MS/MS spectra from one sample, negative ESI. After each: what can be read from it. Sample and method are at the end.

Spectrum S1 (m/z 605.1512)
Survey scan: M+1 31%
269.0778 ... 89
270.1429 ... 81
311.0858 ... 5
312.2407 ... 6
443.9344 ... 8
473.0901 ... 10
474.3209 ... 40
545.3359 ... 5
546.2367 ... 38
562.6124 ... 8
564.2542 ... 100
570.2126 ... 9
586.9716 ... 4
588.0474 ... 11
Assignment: Ion formula probably C28H29O15-. Much of the strong signal is not assigned to this ion. It comes off at 98.1 min. Energy setting: 35.

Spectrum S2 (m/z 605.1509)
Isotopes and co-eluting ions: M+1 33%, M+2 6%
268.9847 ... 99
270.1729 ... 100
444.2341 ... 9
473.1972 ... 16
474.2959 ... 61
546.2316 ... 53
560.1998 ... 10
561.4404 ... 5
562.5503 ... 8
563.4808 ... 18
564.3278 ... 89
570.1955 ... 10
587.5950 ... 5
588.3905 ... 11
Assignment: Ion formula probably C28H29O15-. A better scan would help confirm this. Much of the strong signal is not assigned to this ion. It comes off at 98.1 min. Energy setting: 35.

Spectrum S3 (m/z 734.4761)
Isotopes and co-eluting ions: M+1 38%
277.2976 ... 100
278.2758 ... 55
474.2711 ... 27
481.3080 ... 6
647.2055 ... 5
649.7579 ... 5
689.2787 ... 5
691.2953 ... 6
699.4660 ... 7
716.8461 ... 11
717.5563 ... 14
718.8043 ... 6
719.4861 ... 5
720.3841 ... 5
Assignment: Ion formula probably C41H69NO8P-. Much of the strong signal is not assigned to this ion. It comes off at 98.2 min. Energy setting: 35.

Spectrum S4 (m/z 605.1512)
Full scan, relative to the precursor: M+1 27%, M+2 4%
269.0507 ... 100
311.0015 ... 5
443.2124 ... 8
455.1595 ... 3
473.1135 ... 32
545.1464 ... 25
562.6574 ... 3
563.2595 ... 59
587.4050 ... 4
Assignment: Composition C28H29O15-; not identified further. A better scan would help confirm this. It comes off at 98.2 min. Energy setting: 35.

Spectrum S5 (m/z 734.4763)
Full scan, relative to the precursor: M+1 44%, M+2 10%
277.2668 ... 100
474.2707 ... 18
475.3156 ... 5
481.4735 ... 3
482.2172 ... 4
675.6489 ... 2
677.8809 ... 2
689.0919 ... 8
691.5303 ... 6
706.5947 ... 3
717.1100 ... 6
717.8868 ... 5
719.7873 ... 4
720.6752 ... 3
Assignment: Tentatively the lipid PE 36:6 (C41H70NO8P, [M-H]-). It comes off at 98.2 min. Energy setting: 35.

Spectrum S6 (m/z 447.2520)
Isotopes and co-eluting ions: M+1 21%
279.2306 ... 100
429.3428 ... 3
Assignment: Composition C22H40O7P-; not identified further. A better scan would help confirm this. It comes off at 98.2 min. Energy setting: 35.

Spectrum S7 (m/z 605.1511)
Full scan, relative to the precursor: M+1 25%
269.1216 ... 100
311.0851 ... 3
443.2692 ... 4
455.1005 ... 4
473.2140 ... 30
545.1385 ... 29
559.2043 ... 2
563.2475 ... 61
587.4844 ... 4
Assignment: Ion formula probably C28H29O15-. A better scan would help confirm this. Much of the strong signal is not assigned to this ion. It comes off at 98.2 min. Energy setting: 35.

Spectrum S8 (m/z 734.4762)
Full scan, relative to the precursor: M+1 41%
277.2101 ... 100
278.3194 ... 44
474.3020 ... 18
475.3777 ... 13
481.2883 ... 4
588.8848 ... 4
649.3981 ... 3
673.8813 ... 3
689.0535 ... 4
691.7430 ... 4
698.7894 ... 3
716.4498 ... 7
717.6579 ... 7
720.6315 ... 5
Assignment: Likely the lipid PE 36:6 (C41H70NO8P, [M-H]-). A better scan would help confirm this. It comes off at 98.2 min. Energy setting: 35.

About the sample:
Listed for the study as a whole: Petroselinum crispum, blank sample
Mass spectrometer: LTQ-FT (Thermo Fisher Scientific)
Sample: cultivar: Paramount; organism: Petroselinum crispum; tissue: shoot
Title: LC-MS analysis of parsley
Repository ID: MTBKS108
